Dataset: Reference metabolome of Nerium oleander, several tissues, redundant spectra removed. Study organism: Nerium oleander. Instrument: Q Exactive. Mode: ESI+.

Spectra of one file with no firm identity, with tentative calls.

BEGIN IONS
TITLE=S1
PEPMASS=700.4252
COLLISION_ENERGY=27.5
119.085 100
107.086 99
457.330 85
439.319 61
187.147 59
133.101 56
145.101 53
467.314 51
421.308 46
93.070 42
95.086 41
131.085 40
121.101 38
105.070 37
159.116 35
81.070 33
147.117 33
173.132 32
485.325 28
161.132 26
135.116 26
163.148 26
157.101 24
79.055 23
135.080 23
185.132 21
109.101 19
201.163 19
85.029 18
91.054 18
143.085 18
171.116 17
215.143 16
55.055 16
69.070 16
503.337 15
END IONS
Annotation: Tentatively CC1(C)CCC2(C(=O)OC3OC(CO)C(O)C(O)C3O)CCC3(C)C(=CCC4C5(C)CC(O)C(O)C(CO)(CO)C5CCC43C)C2C1O or a related isomer (C36H58O12, [M+NH4]+). Class: Prenol lipids. (p = 0.52).
Assigned peaks: 55.055 C4H7+ | 69.070 C5H9+ | 79.055 C6H7+ | 81.070 C6H9+ | 85.029 C4H5O2+ | 91.054 C7H7+ | 93.070 C7H9+ | 95.086 C7H11+ | 105.070 C8H9+ | 107.086 C8H11+ | 109.101 C8H13+ | 119.085 C9H11+ | 121.101 C9H13+ | 131.085 C10H11+ | 133.101 C10H13+ | 135.080 C9H11O+ | 135.116 C10H15+ | 143.085 C11H11+ | 145.101 C11H13+ | 147.117 C11H15+ | 157.101 C12H13+ | 159.116 C12H15+ | 161.132 C12H17+ | 163.148 C12H19+ | 171.116 C13H15+ | 173.132 C13H17+ | 185.132 C14H17+ | 187.147 C14H19+ | 201.163 C15H21+ | 215.143 C15H19O+ | 457.330 C29H45O4+ | 503.337 C30H47O6+ (C6H15NO6 lost)

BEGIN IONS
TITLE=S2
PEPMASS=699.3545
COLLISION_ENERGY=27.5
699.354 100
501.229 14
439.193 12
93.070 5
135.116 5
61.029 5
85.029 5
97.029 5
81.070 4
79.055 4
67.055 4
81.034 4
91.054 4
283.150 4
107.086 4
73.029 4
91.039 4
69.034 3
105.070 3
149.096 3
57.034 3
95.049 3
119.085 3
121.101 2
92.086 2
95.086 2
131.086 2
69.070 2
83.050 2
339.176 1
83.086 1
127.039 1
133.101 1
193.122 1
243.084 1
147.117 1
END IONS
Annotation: Ion formula probably C33H56NaO14+. (p = 0.77).
Assigned peaks: 57.034 C3H5O+ | 61.029 C2H5O2+ | 67.055 C5H7+ | 69.034 C4H5O+ | 69.070 C5H9+ | 73.029 C3H5O2+ | 79.055 C6H7+ | 81.034 C5H5O+ | 81.070 C6H9+ | 83.050 C5H7O+ | 83.086 C6H11+ | 85.029 C4H5O2+ | 91.039 C3H7O3+ | 91.054 C7H7+ | 93.070 C7H9+ | 95.049 C6H7O+ | 95.086 C7H11+ | 97.029 C5H5O2+ | 105.070 C8H9+ | 107.086 C8H11+ | 119.085 C9H11+ | 121.101 C9H13+ | 127.039 C6H7O3+ | 131.086 C10H11+ | 133.101 C10H13+ | 135.116 C10H15+ | 147.117 C11H15+ | 149.096 C10H13O+ | 193.122 C12H17O2+ | 243.084 C9H16NaO6+ | 339.176 C16H28NaO6+ | 439.193 C20H32NaO9+ | 501.229 C22H38NaO11+ (C11H18O3 lost) | 699.354 C33H56NaO14+ precursor

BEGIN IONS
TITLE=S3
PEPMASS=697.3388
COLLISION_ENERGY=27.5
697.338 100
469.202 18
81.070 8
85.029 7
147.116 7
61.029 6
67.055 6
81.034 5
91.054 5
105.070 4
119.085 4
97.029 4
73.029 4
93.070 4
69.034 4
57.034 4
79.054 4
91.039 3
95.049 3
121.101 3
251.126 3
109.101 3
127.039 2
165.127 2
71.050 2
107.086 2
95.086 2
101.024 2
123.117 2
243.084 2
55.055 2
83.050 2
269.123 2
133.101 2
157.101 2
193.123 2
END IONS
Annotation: Ion formula probably C33H54NaO14+. (p = 0.64).
Assigned peaks: 55.055 C4H7+ | 57.034 C3H5O+ | 61.029 C2H5O2+ | 67.055 C5H7+ | 69.034 C4H5O+ | 71.050 C4H7O+ | 73.029 C3H5O2+ | 79.054 C6H7+ | 81.034 C5H5O+ | 81.070 C6H9+ | 83.050 C5H7O+ | 85.029 C4H5O2+ | 91.039 C3H7O3+ | 91.054 C7H7+ | 93.070 C7H9+ | 95.049 C6H7O+ | 95.086 C7H11+ | 97.029 C5H5O2+ | 101.024 C4H5O3+ | 105.070 C8H9+ | 107.086 C8H11+ | 109.101 C8H13+ | 119.085 C9H11+ | 121.101 C9H13+ | 123.117 C9H15+ | 127.039 C6H7O3+ | 133.101 C10H13+ | 147.116 C11H15+ | 157.101 C12H13+ | 165.127 C11H17O+ | 193.123 C12H17O2+ | 243.084 C9H16NaO6+ | 251.126 C12H20NaO4+ | 269.123 C10H21O8+ | 697.338 C33H54NaO14+ precursor

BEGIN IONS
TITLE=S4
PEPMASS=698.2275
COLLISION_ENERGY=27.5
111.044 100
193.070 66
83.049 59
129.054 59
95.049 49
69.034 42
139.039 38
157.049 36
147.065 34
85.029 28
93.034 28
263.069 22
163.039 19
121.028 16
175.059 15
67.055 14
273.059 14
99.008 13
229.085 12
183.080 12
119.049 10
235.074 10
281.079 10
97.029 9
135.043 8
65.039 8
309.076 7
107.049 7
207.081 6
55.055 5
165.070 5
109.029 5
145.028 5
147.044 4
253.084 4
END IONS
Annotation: Ion formula probably C31H40NO17+. (p = 0.83).
Assigned peaks: 55.055 C4H7+ | 65.039 C5H5+ | 67.055 C5H7+ | 69.034 C4H5O+ | 83.049 C5H7O+ | 85.029 C4H5O2+ | 93.034 C6H5O+ | 95.049 C6H7O+ | 97.029 C5H5O2+ | 99.008 C4H3O3+ | 107.049 C7H7O+ | 109.029 C6H5O2+ | 111.044 C6H7O2+ | 119.049 C8H7O+ | 121.028 C7H5O2+ | 129.054 C6H9O3+ | 135.043 C8H7O2+ | 139.039 C7H7O3+ | 145.028 C9H5O2+ | 147.044 C9H7O2+ | 147.065 C6H11O4+ | 157.049 C7H9O4+ | 163.039 C9H7O3+ | 165.070 C13H9+ | 175.059 C7H11O5+ | 183.080 C13H11O+ | 193.070 C7H13O6+ | 207.081 C15H11O+ | 235.074 C16H11O2+ | 263.069 C17H11O3+ | 309.076 C18H13O5+

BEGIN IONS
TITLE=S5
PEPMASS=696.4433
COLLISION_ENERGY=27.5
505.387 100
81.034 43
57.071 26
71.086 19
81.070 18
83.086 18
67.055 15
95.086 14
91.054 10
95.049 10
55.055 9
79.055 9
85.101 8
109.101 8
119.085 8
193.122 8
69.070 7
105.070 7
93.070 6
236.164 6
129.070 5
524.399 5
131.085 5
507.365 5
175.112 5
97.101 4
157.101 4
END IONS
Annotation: Small ions: 129.070 C10H9+, 119.085 C9H11+, 109.101 C8H13+, 105.070 C8H9+, 95.086 C7H11+, 95.049 C6H7O+, 93.070 C7H9+, 91.054 C7H7+, 85.101 C6H13+, 83.086 C6H11+, 81.070 C6H9+, 81.034 C5H5O+, 79.055 C6H7+, 69.070 C5H9+. Ranked ion formulas (unconfirmed): C34H67NO11P+ (score 0.43, explains 79%).

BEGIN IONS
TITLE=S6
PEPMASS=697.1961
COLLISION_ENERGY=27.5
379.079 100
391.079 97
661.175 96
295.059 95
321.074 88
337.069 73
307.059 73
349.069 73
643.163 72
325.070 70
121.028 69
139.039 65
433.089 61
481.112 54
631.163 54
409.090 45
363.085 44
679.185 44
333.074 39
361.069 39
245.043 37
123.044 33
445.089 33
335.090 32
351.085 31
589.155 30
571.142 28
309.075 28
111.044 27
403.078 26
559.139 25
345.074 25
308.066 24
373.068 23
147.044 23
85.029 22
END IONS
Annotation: Ion C31H37O18+, likely [M+H]+ of C31H36O18; structure open. Class: Flavonoids. (p = 0.98).
Assigned peaks: 85.029 C4H5O2+ | 111.044 C6H7O2+ | 121.028 C7H5O2+ | 123.044 C7H7O2+ | 139.039 C7H7O3+ | 147.044 C9H7O2+ | 245.043 C13H9O5+ | 295.059 C17H11O5+ | 307.059 C18H11O5+ | 309.075 C18H13O5+ | 321.074 C19H13O5+ | 325.070 C18H13O6+ | 335.090 C20H15O5+ | 345.074 C21H13O5+ | 351.085 C20H15O6+ | 361.069 C21H13O6+ | 363.085 C21H15O6+ | 409.090 C22H17O8+ | 589.155 C28H29O14+ (C3H8O4 lost) | 643.163 C31H31O15+ (3 H2O lost) | 661.175 C31H33O16+ (2 H2O lost) | 679.185 C31H35O17+ (H2O lost)

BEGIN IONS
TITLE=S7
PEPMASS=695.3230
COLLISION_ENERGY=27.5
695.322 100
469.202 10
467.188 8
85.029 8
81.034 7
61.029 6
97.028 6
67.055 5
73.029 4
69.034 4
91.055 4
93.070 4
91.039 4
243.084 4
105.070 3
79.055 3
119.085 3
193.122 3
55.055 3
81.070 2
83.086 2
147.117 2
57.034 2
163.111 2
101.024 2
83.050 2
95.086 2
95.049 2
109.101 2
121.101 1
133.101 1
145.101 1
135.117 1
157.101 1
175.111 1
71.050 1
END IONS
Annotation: Ion formula probably C33H52NaO14+. (p = 0.56).
Assigned peaks: 55.055 C4H7+ | 57.034 C3H5O+ | 61.029 C2H5O2+ | 67.055 C5H7+ | 69.034 C4H5O+ | 71.050 C4H7O+ | 73.029 C3H5O2+ | 79.055 C6H7+ | 81.034 C5H5O+ | 81.070 C6H9+ | 83.050 C5H7O+ | 83.086 C6H11+ | 85.029 C4H5O2+ | 91.039 C3H7O3+ | 91.055 C7H7+ | 93.070 C7H9+ | 95.049 C6H7O+ | 95.086 C7H11+ | 97.028 C5H5O2+ | 101.024 C4H5O3+ | 105.070 C8H9+ | 109.101 C8H13+ | 119.085 C9H11+ | 121.101 C9H13+ | 133.101 C10H13+ | 135.117 C10H15+ | 145.101 C11H13+ | 147.117 C11H15+ | 157.101 C12H13+ | 163.111 C11H15O+ | 175.111 C12H15O+ | 193.122 C12H17O2+ | 243.084 C9H16NaO6+ | 467.188 C21H32NaO10+ | 695.322 C33H52NaO14+ precursor

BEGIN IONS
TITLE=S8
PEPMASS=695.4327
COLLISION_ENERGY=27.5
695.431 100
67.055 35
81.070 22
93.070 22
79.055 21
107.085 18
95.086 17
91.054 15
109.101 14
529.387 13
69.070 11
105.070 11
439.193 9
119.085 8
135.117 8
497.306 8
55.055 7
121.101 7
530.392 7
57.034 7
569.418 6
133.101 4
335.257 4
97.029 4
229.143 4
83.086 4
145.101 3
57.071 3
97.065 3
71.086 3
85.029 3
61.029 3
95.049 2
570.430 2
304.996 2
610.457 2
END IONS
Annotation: Small ions: 145.101 C11H13+, 135.117 C10H15+, 133.101 C10H13+, 121.101 C9H13+, 119.085 C9H11+, 109.101 C8H13+, 107.085 C8H11+, 105.070 C8H9+, 97.065 C6H9O+, 97.029 C5H5O2+, 95.086 C7H11+, 95.049 C6H7O+, 93.070 C7H9+, 91.054 C7H7+, 85.029 C4H5O2+, 83.086 C6H11+, 81.070 C6H9+, 79.055 C6H7+.
